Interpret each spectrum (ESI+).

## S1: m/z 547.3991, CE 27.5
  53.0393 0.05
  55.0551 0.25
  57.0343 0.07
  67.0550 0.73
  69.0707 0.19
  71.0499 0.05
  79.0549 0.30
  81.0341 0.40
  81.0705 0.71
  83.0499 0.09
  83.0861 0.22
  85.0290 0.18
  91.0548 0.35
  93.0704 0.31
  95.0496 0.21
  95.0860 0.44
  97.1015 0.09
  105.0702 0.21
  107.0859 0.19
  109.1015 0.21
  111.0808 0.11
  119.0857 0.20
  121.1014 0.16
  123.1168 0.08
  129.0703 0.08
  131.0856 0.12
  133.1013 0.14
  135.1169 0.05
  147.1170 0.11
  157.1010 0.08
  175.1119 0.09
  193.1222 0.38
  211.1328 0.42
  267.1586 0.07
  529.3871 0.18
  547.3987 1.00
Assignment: Best ion formula, uncertain: C33H55O6+. (p = 0.85).
Peak formulas, by exact mass: m/z 547.3987 C33H55O6+ precursor; m/z 267.1586 C15H23O4+; m/z 211.1328 C12H19O3+; m/z 193.1222 C12H17O2+; m/z 175.1119 C12H15O+; m/z 157.1010 C12H13+; m/z 147.1170 C11H15+; m/z 135.1169 C10H15+; m/z 133.1013 C10H13+; m/z 131.0856 C10H11+; m/z 129.0703 C10H9+; m/z 123.1168 C9H15+; m/z 121.1014 C9H13+; m/z 119.0857 C9H11+; m/z 111.0808 C7H11O+; m/z 109.1015 C8H13+; m/z 107.0859 C8H11+; m/z 105.0702 C8H9+; m/z 97.1015 C7H13+; m/z 95.0860 C7H11+; m/z 95.0496 C6H7O+; m/z 93.0704 C7H9+; m/z 91.0548 C7H7+; m/z 85.0290 C4H5O2+; m/z 83.0861 C6H11+; m/z 83.0499 C5H7O+; m/z 81.0705 C6H9+; m/z 81.0341 C5H5O+; m/z 79.0549 C6H7+; m/z 71.0499 C4H7O+; m/z 69.0707 C5H9+; m/z 67.0550 C5H7+; m/z 57.0343 C3H5O+; m/z 55.0551 C4H7+; m/z 53.0393 C4H5+

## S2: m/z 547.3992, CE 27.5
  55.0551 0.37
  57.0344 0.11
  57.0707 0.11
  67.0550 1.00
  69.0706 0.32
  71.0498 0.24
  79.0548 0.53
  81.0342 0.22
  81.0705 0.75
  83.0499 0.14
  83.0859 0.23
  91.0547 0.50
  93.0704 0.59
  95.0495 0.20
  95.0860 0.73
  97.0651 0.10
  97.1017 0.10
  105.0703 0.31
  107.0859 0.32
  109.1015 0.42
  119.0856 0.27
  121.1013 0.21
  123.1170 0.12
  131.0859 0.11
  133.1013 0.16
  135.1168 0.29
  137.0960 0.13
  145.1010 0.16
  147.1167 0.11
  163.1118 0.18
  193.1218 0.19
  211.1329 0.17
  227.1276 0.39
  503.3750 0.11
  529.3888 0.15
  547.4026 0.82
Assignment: Best ion formula, uncertain: C33H55O6+. (p = 0.85).
Peak formulas, by exact mass: m/z 547.4026 C33H55O6+ precursor; m/z 529.3888 C33H53O5+ loss of H2O; m/z 503.3750 C31H51O5+ loss of C2H4O; m/z 227.1276 C12H19O4+; m/z 211.1329 C12H19O3+; m/z 193.1218 C12H17O2+; m/z 163.1118 C11H15O+; m/z 147.1167 C11H15+; m/z 145.1010 C11H13+; m/z 137.0960 C9H13O+; m/z 135.1168 C10H15+; m/z 133.1013 C10H13+; m/z 131.0859 C10H11+; m/z 123.1170 C9H15+; m/z 121.1013 C9H13+; m/z 119.0856 C9H11+; m/z 109.1015 C8H13+; m/z 107.0859 C8H11+; m/z 105.0703 C8H9+; m/z 97.1017 C7H13+; m/z 97.0651 C6H9O+; m/z 95.0860 C7H11+; m/z 95.0495 C6H7O+; m/z 93.0704 C7H9+; m/z 91.0547 C7H7+; m/z 83.0859 C6H11+; m/z 83.0499 C5H7O+; m/z 81.0705 C6H9+; m/z 81.0342 C5H5O+; m/z 79.0548 C6H7+; m/z 71.0498 C4H7O+; m/z 69.0706 C5H9+; m/z 67.0550 C5H7+; m/z 57.0707 C4H9+; m/z 57.0344 C3H5O+; m/z 55.0551 C4H7+

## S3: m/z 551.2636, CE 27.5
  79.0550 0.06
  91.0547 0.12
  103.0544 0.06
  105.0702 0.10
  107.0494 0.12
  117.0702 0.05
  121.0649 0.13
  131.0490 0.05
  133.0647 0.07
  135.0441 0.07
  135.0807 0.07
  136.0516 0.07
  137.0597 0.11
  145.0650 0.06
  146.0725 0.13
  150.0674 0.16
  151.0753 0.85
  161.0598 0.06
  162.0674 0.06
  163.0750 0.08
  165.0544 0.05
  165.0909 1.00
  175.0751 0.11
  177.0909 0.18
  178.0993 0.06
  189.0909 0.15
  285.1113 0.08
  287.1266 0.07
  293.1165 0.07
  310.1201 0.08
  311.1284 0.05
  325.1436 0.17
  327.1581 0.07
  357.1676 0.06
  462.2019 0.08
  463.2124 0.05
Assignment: Best ion formula, uncertain: C32H39O8+. (p = 0.78).
Peak formulas, by exact mass: m/z 463.2124 C28H31O6+ loss of C4H8O2; m/z 325.1436 C20H21O4+; m/z 311.1284 C19H19O4+; m/z 293.1165 C19H17O3+; m/z 189.0909 C12H13O2+; m/z 177.0909 C11H13O2+; m/z 175.0751 C11H11O2+; m/z 165.0909 C10H13O2+; m/z 165.0544 C9H9O3+; m/z 163.0750 C10H11O2+; m/z 161.0598 C10H9O2+; m/z 151.0753 C9H11O2+; m/z 150.0674 C9H10O2+•; m/z 146.0725 C10H10O+•; m/z 145.0650 C10H9O+; m/z 137.0597 C8H9O2+; m/z 135.0807 C9H11O+; m/z 135.0441 C8H7O2+; m/z 133.0647 C9H9O+; m/z 131.0490 C9H7O+; m/z 121.0649 C8H9O+; m/z 117.0702 C9H9+; m/z 107.0494 C7H7O+; m/z 105.0702 C8H9+; m/z 103.0544 C8H7+; m/z 91.0547 C7H7+; m/z 79.0550 C6H7+

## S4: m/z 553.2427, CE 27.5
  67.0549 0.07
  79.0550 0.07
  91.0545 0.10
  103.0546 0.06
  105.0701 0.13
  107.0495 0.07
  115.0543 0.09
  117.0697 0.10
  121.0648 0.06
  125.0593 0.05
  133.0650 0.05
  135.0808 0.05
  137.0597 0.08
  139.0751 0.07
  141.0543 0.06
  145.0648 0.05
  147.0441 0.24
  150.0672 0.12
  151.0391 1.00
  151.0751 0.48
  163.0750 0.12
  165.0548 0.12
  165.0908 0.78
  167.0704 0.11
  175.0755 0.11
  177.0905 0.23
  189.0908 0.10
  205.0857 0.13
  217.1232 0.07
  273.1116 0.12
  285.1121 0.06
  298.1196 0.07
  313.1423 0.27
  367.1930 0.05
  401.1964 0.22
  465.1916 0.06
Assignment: Best ion formula, uncertain: C31H37O9+. (p = 0.89).
Peak formulas, by exact mass: m/z 465.1916 C27H29O7+ loss of C4H8O2; m/z 401.1964 C23H29O6+; m/z 285.1121 C17H17O4+; m/z 273.1116 C16H17O4+; m/z 217.1232 C14H17O2+; m/z 205.0857 C12H13O3+; m/z 189.0908 C12H13O2+; m/z 177.0905 C11H13O2+; m/z 175.0755 C11H11O2+; m/z 167.0704 C9H11O3+; m/z 165.0908 C10H13O2+; m/z 165.0548 C9H9O3+; m/z 163.0750 C10H11O2+; m/z 151.0751 C9H11O2+; m/z 151.0391 C8H7O3+; m/z 150.0672 C9H10O2+•; m/z 147.0441 C9H7O2+; m/z 145.0648 C10H9O+; m/z 141.0543 C7H9O3+; m/z 139.0751 C8H11O2+; m/z 137.0597 C8H9O2+; m/z 135.0808 C9H11O+; m/z 133.0650 C9H9O+; m/z 125.0593 C7H9O2+; m/z 121.0648 C8H9O+; m/z 117.0697 C9H9+; m/z 115.0543 C9H7+; m/z 107.0495 C7H7O+; m/z 105.0701 C8H9+; m/z 103.0546 C8H7+; m/z 91.0545 C7H7+; m/z 79.0550 C6H7+; m/z 67.0549 C5H7+

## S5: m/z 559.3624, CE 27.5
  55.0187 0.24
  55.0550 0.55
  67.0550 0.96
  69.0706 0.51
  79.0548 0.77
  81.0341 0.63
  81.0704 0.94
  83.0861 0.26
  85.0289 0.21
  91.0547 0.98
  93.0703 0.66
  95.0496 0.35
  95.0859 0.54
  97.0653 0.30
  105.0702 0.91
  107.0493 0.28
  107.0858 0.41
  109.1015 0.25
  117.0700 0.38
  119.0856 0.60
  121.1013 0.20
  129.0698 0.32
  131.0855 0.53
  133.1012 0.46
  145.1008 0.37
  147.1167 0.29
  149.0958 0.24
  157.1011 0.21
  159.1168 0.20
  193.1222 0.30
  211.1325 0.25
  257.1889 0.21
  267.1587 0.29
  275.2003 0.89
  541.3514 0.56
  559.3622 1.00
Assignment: Best ion formula, uncertain: C33H51O7+. (p = 0.81).
Peak formulas, by exact mass: m/z 559.3622 C33H51O7+ precursor; m/z 541.3514 C33H49O6+ loss of H2O; m/z 275.2003 C18H27O2+; m/z 267.1587 C15H23O4+; m/z 211.1325 C12H19O3+; m/z 193.1222 C12H17O2+; m/z 159.1168 C12H15+; m/z 157.1011 C12H13+; m/z 149.0958 C10H13O+; m/z 147.1167 C11H15+; m/z 145.1008 C11H13+; m/z 133.1012 C10H13+; m/z 131.0855 C10H11+; m/z 129.0698 C10H9+; m/z 121.1013 C9H13+; m/z 119.0856 C9H11+; m/z 117.0700 C9H9+; m/z 109.1015 C8H13+; m/z 107.0858 C8H11+; m/z 107.0493 C7H7O+; m/z 105.0702 C8H9+; m/z 97.0653 C6H9O+; m/z 95.0859 C7H11+; m/z 95.0496 C6H7O+; m/z 93.0703 C7H9+; m/z 91.0547 C7H7+; m/z 85.0289 C4H5O2+; m/z 83.0861 C6H11+; m/z 81.0704 C6H9+; m/z 81.0341 C5H5O+; m/z 79.0548 C6H7+; m/z 69.0706 C5H9+; m/z 67.0550 C5H7+; m/z 55.0550 C4H7+; m/z 55.0187 C3H3O+

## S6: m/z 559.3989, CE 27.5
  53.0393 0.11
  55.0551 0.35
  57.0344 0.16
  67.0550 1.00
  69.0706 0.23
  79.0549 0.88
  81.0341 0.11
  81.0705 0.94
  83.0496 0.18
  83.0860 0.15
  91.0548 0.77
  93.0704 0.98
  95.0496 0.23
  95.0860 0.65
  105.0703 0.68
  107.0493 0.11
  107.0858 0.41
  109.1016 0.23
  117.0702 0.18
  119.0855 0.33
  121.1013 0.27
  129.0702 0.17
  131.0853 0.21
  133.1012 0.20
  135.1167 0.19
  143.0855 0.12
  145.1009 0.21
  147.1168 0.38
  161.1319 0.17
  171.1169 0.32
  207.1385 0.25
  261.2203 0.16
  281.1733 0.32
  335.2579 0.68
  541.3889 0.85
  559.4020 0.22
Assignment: Best ion formula, uncertain: C34H55O6+. (p = 0.81).
Peak formulas, by exact mass: m/z 559.4020 C34H55O6+ precursor; m/z 541.3889 C34H53O5+ loss of H2O; m/z 335.2579 C21H35O3+; m/z 207.1385 C13H19O2+; m/z 171.1169 C13H15+; m/z 161.1319 C12H17+; m/z 147.1168 C11H15+; m/z 145.1009 C11H13+; m/z 143.0855 C11H11+; m/z 135.1167 C10H15+; m/z 133.1012 C10H13+; m/z 131.0853 C10H11+; m/z 129.0702 C10H9+; m/z 121.1013 C9H13+; m/z 119.0855 C9H11+; m/z 117.0702 C9H9+; m/z 109.1016 C8H13+; m/z 107.0858 C8H11+; m/z 107.0493 C7H7O+; m/z 105.0703 C8H9+; m/z 95.0860 C7H11+; m/z 95.0496 C6H7O+; m/z 93.0704 C7H9+; m/z 91.0548 C7H7+; m/z 83.0860 C6H11+; m/z 83.0496 C5H7O+; m/z 81.0705 C6H9+; m/z 81.0341 C5H5O+; m/z 79.0549 C6H7+; m/z 69.0706 C5H9+; m/z 67.0550 C5H7+; m/z 57.0344 C3H5O+; m/z 55.0551 C4H7+; m/z 53.0393 C4H5+

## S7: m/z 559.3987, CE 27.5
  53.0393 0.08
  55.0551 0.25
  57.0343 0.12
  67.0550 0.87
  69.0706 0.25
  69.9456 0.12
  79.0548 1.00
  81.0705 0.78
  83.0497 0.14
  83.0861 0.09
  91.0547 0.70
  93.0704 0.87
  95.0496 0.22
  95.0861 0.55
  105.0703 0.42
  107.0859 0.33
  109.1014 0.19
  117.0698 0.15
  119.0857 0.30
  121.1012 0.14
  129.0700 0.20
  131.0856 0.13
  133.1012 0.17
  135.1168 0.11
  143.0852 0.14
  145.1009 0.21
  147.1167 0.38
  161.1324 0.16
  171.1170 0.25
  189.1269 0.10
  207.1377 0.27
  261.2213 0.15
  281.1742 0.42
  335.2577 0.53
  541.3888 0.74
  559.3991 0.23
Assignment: Best ion formula, uncertain: C34H55O6+. (p = 0.81).
Peak formulas, by exact mass: m/z 559.3991 C34H55O6+ precursor; m/z 541.3888 C34H53O5+ loss of H2O; m/z 335.2577 C21H35O3+; m/z 281.1742 C16H25O4+; m/z 261.2213 C18H29O+; m/z 207.1377 C13H19O2+; m/z 189.1269 C13H17O+; m/z 171.1170 C13H15+; m/z 161.1324 C12H17+; m/z 147.1167 C11H15+; m/z 145.1009 C11H13+; m/z 143.0852 C11H11+; m/z 135.1168 C10H15+; m/z 133.1012 C10H13+; m/z 131.0856 C10H11+; m/z 129.0700 C10H9+; m/z 121.1012 C9H13+; m/z 119.0857 C9H11+; m/z 117.0698 C9H9+; m/z 109.1014 C8H13+; m/z 107.0859 C8H11+; m/z 105.0703 C8H9+; m/z 95.0861 C7H11+; m/z 95.0496 C6H7O+; m/z 93.0704 C7H9+; m/z 91.0547 C7H7+; m/z 83.0861 C6H11+; m/z 83.0497 C5H7O+; m/z 81.0705 C6H9+; m/z 79.0548 C6H7+; m/z 69.0706 C5H9+; m/z 67.0550 C5H7+; m/z 57.0343 C3H5O+; m/z 55.0551 C4H7+; m/z 53.0393 C4H5+

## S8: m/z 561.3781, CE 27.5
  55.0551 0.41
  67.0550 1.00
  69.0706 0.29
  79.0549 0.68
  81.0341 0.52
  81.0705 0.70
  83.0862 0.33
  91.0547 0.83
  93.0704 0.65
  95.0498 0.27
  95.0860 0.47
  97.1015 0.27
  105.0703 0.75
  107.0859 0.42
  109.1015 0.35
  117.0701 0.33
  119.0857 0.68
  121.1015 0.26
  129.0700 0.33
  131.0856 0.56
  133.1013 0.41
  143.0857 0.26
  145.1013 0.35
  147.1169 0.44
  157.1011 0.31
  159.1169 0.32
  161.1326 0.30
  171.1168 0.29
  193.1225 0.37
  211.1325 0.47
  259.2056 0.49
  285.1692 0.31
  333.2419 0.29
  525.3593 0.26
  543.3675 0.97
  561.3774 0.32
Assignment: C33H53O7+; most likely C33H52O7 as [M+H]+. No structure assigned. (p = 0.76).
Peak formulas, by exact mass: m/z 561.3774 C33H53O7+ precursor; m/z 543.3675 C33H51O6+ loss of H2O; m/z 525.3593 C33H49O5+ loss of 2 H2O; m/z 333.2419 C21H33O3+; m/z 285.1692 C15H25O5+; m/z 259.2056 C18H27O+; m/z 211.1325 C12H19O3+; m/z 193.1225 C12H17O2+; m/z 171.1168 C13H15+; m/z 161.1326 C12H17+; m/z 159.1169 C12H15+; m/z 157.1011 C12H13+; m/z 147.1169 C11H15+; m/z 145.1013 C11H13+; m/z 143.0857 C11H11+; m/z 133.1013 C10H13+; m/z 131.0856 C10H11+; m/z 129.0700 C10H9+; m/z 121.1015 C9H13+; m/z 119.0857 C9H11+; m/z 117.0701 C9H9+; m/z 109.1015 C8H13+; m/z 107.0859 C8H11+; m/z 105.0703 C8H9+; m/z 97.1015 C7H13+; m/z 95.0860 C7H11+; m/z 95.0498 C6H7O+; m/z 93.0704 C7H9+; m/z 91.0547 C7H7+; m/z 83.0862 C6H11+; m/z 81.0705 C6H9+; m/z 81.0341 C5H5O+; m/z 79.0549 C6H7+; m/z 69.0706 C5H9+; m/z 67.0550 C5H7+; m/z 55.0551 C4H7+

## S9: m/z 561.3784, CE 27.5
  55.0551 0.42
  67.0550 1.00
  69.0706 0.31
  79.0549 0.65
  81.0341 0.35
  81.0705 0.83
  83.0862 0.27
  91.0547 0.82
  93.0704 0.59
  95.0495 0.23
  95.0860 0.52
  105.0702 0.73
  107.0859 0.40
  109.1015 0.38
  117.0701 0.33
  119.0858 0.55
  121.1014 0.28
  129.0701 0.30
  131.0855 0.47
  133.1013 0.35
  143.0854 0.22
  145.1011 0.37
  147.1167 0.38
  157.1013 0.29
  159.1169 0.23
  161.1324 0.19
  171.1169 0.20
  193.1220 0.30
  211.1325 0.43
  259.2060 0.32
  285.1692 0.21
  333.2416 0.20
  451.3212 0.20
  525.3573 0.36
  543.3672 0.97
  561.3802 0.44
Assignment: C33H53O7+; most likely C33H52O7 as [M+H]+. No structure assigned. (p = 0.76).
Peak formulas, by exact mass: m/z 561.3802 C33H53O7+ precursor; m/z 543.3672 C33H51O6+ loss of H2O; m/z 525.3573 C33H49O5+ loss of 2 H2O; m/z 451.3212 C30H43O3+; m/z 333.2416 C21H33O3+; m/z 285.1692 C15H25O5+; m/z 259.2060 C18H27O+; m/z 211.1325 C12H19O3+; m/z 193.1220 C12H17O2+; m/z 171.1169 C13H15+; m/z 161.1324 C12H17+; m/z 159.1169 C12H15+; m/z 157.1013 C12H13+; m/z 147.1167 C11H15+; m/z 145.1011 C11H13+; m/z 143.0854 C11H11+; m/z 133.1013 C10H13+; m/z 131.0855 C10H11+; m/z 129.0701 C10H9+; m/z 121.1014 C9H13+; m/z 119.0858 C9H11+; m/z 117.0701 C9H9+; m/z 109.1015 C8H13+; m/z 107.0859 C8H11+; m/z 105.0702 C8H9+; m/z 95.0860 C7H11+; m/z 95.0495 C6H7O+; m/z 93.0704 C7H9+; m/z 91.0547 C7H7+; m/z 83.0862 C6H11+; m/z 81.0705 C6H9+; m/z 81.0341 C5H5O+; m/z 79.0549 C6H7+; m/z 69.0706 C5H9+; m/z 67.0550 C5H7+; m/z 55.0551 C4H7+

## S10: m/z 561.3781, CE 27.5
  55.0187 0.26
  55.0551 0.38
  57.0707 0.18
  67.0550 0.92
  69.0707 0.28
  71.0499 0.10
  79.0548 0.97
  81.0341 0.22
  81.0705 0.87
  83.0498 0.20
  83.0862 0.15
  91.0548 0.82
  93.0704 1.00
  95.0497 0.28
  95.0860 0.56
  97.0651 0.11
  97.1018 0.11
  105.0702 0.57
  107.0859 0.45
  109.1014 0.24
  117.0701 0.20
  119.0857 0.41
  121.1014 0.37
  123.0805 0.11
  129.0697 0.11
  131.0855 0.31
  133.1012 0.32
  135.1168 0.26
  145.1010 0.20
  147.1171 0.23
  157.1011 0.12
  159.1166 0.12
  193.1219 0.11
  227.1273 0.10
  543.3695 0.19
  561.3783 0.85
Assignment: C33H53O7+; most likely C33H52O7 as [M+H]+. No structure assigned. (p = 0.73).
Peak formulas, by exact mass: m/z 561.3783 C33H53O7+ precursor; m/z 543.3695 C33H51O6+ loss of H2O; m/z 227.1273 C12H19O4+; m/z 193.1219 C12H17O2+; m/z 159.1166 C12H15+; m/z 157.1011 C12H13+; m/z 147.1171 C11H15+; m/z 145.1010 C11H13+; m/z 135.1168 C10H15+; m/z 133.1012 C10H13+; m/z 131.0855 C10H11+; m/z 129.0697 C10H9+; m/z 123.0805 C8H11O+; m/z 121.1014 C9H13+; m/z 119.0857 C9H11+; m/z 117.0701 C9H9+; m/z 109.1014 C8H13+; m/z 107.0859 C8H11+; m/z 105.0702 C8H9+; m/z 97.1018 C7H13+; m/z 97.0651 C6H9O+; m/z 95.0860 C7H11+; m/z 95.0497 C6H7O+; m/z 93.0704 C7H9+; m/z 91.0548 C7H7+; m/z 83.0862 C6H11+; m/z 83.0498 C5H7O+; m/z 81.0705 C6H9+; m/z 81.0341 C5H5O+; m/z 79.0548 C6H7+; m/z 71.0499 C4H7O+; m/z 69.0707 C5H9+; m/z 67.0550 C5H7+; m/z 57.0707 C4H9+; m/z 55.0551 C4H7+; m/z 55.0187 C3H3O+

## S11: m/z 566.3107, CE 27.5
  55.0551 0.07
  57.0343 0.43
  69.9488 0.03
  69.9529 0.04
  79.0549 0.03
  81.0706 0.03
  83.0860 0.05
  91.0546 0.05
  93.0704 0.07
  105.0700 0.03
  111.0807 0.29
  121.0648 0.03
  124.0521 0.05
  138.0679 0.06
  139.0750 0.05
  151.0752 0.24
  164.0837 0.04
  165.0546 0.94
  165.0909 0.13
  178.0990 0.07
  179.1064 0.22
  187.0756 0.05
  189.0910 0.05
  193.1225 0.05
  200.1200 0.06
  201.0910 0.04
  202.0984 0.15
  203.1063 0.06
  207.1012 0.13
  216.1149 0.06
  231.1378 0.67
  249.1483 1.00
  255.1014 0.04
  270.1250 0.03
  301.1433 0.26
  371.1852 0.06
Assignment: Formula candidates: C33H44NO7+ (90% of fragment height). If C33H44NO7+: peaks explained: 371.1852 C22H27O5+, 301.1433 C18H21O4+, 255.1014 C16H15O3+, 249.1483 C15H21O3+, 231.1378 C15H19O2+, 207.1012 C12H15O3+, 203.1063 C13H15O2+, 201.0910 C13H13O2+, 193.1225 C12H17O2+, 189.0910 C12H13O2+, 187.0756 C12H11O2+, 179.1064 C11H15O2+, 165.0909 C10H13O2+, 165.0546 C9H9O3+, 151.0752 C9H11O2+, 139.0750 C8H11O2+, 111.0807 C7H11O+, 93.0704 C7H9+, 91.0546 C7H7+, 83.0860 C6H11+, 57.0343 C3H5O+, 55.0551 C4H7+.

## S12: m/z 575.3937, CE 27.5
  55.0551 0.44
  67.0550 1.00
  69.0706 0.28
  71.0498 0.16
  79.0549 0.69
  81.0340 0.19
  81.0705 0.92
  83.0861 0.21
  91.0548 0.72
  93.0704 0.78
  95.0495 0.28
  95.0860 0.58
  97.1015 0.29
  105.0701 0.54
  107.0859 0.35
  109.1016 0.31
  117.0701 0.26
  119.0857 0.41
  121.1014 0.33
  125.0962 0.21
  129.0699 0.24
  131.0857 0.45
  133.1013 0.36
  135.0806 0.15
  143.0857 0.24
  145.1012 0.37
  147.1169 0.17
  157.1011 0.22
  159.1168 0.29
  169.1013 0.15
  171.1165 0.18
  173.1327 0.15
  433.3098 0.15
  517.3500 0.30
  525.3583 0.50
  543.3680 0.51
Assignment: C34H55O7+; most likely C34H54O7 as [M+H]+. No structure assigned. (p = 0.76).
Peak formulas, by exact mass: m/z 543.3680 C33H51O6+ loss of CH4O; m/z 525.3583 C33H49O5+ loss of CH6O2; m/z 173.1327 C13H17+; m/z 171.1165 C13H15+; m/z 169.1013 C13H13+; m/z 159.1168 C12H15+; m/z 157.1011 C12H13+; m/z 147.1169 C11H15+; m/z 145.1012 C11H13+; m/z 143.0857 C11H11+; m/z 135.0806 C9H11O+; m/z 133.1013 C10H13+; m/z 131.0857 C10H11+; m/z 129.0699 C10H9+; m/z 125.0962 C8H13O+; m/z 121.1014 C9H13+; m/z 119.0857 C9H11+; m/z 117.0701 C9H9+; m/z 109.1016 C8H13+; m/z 107.0859 C8H11+; m/z 105.0701 C8H9+; m/z 97.1015 C7H13+; m/z 95.0860 C7H11+; m/z 95.0495 C6H7O+; m/z 93.0704 C7H9+; m/z 91.0548 C7H7+; m/z 83.0861 C6H11+; m/z 81.0705 C6H9+; m/z 81.0340 C5H5O+; m/z 79.0549 C6H7+; m/z 71.0498 C4H7O+; m/z 69.0706 C5H9+; m/z 67.0550 C5H7+; m/z 55.0551 C4H7+

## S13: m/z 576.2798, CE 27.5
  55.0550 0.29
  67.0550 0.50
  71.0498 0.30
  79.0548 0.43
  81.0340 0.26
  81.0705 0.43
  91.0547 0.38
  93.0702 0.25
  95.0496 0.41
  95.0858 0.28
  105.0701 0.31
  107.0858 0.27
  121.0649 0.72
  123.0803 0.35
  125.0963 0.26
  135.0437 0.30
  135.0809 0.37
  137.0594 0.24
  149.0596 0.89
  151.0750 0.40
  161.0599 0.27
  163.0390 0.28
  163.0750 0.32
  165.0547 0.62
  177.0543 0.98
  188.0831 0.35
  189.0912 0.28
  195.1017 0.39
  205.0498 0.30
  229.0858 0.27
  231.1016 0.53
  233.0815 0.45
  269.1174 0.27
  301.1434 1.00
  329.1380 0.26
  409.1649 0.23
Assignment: Best ion formula, uncertain: C30H42NO10+. (p = 0.76).
Peak formulas, by exact mass: m/z 329.1380 C19H21O5+; m/z 301.1434 C18H21O4+; m/z 269.1174 C17H17O3+; m/z 233.0815 C13H13O4+; m/z 231.1016 C14H15O3+; m/z 229.0858 C14H13O3+; m/z 205.0498 C11H9O4+; m/z 195.1017 C11H15O3+; m/z 189.0912 C12H13O2+; m/z 188.0831 C12H12O2+•; m/z 177.0543 C10H9O3+; m/z 165.0547 C9H9O3+; m/z 163.0750 C10H11O2+; m/z 163.0390 C9H7O3+; m/z 161.0599 C10H9O2+; m/z 151.0750 C9H11O2+; m/z 149.0596 C9H9O2+; m/z 137.0594 C8H9O2+; m/z 135.0809 C9H11O+; m/z 135.0437 C8H7O2+; m/z 125.0963 C8H13O+; m/z 123.0803 C8H11O+; m/z 121.0649 C8H9O+; m/z 107.0858 C8H11+; m/z 105.0701 C8H9+; m/z 95.0858 C7H11+; m/z 95.0496 C6H7O+; m/z 93.0702 C7H9+; m/z 91.0547 C7H7+; m/z 81.0705 C6H9+; m/z 81.0340 C5H5O+; m/z 79.0548 C6H7+; m/z 71.0498 C4H7O+; m/z 67.0550 C5H7+; m/z 55.0550 C4H7+

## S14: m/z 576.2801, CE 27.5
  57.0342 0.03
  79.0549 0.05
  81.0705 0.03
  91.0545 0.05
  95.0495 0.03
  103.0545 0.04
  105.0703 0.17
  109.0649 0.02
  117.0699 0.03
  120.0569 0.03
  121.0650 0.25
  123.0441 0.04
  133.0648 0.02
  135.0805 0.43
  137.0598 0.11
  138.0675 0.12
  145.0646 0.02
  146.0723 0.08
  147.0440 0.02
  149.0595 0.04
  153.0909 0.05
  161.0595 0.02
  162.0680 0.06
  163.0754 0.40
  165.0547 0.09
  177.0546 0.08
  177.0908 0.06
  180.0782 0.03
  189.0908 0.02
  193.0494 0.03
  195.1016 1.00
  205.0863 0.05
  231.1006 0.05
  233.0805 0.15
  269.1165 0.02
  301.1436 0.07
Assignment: Best ion formula, uncertain: C30H42NO10+. (p = 0.59).
Peak formulas, by exact mass: m/z 301.1436 C18H21O4+; m/z 233.0805 C13H13O4+; m/z 205.0863 C12H13O3+; m/z 195.1016 C11H15O3+; m/z 177.0908 C11H13O2+; m/z 177.0546 C10H9O3+; m/z 165.0547 C9H9O3+; m/z 163.0754 C10H11O2+; m/z 153.0909 C9H13O2+; m/z 138.0675 C8H10O2+•; m/z 137.0598 C8H9O2+; m/z 135.0805 C9H11O+; m/z 123.0441 C7H7O2+; m/z 121.0650 C8H9O+; m/z 105.0703 C8H9+; m/z 91.0545 C7H7+; m/z 79.0549 C6H7+

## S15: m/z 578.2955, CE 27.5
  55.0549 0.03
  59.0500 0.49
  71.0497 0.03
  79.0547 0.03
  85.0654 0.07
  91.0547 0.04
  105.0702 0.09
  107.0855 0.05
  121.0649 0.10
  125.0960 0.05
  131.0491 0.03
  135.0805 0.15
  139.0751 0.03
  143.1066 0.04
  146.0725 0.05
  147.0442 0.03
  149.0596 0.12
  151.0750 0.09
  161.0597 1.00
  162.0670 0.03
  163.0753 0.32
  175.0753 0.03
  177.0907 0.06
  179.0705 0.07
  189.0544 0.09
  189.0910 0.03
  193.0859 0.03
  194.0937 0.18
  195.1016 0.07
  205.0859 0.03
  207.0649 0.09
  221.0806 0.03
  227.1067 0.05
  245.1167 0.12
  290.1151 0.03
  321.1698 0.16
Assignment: Best ion formula, uncertain: C30H44NO10+. (p = 0.59).
Peak formulas, by exact mass: m/z 321.1698 C18H25O5+; m/z 245.1167 C15H17O3+; m/z 227.1067 C15H15O2+; m/z 207.0649 C11H11O4+; m/z 195.1016 C11H15O3+; m/z 194.0937 C11H14O3+•; m/z 189.0544 C11H9O3+; m/z 179.0705 C10H11O3+; m/z 177.0907 C11H13O2+; m/z 163.0753 C10H11O2+; m/z 161.0597 C10H9O2+; m/z 151.0750 C9H11O2+; m/z 149.0596 C9H9O2+; m/z 143.1066 C8H15O2+; m/z 135.0805 C9H11O+; m/z 125.0960 C8H13O+; m/z 121.0649 C8H9O+; m/z 107.0855 C8H11+; m/z 105.0702 C8H9+; m/z 85.0654 C5H9O+; m/z 59.0500 C3H7O+

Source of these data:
Species named by the depositors: Cinnamomum camphora
Acquired on: Q Exactive
Dataset: Reference metabolome of Cinnamomum camphora, several tissues, redundant spectra removed
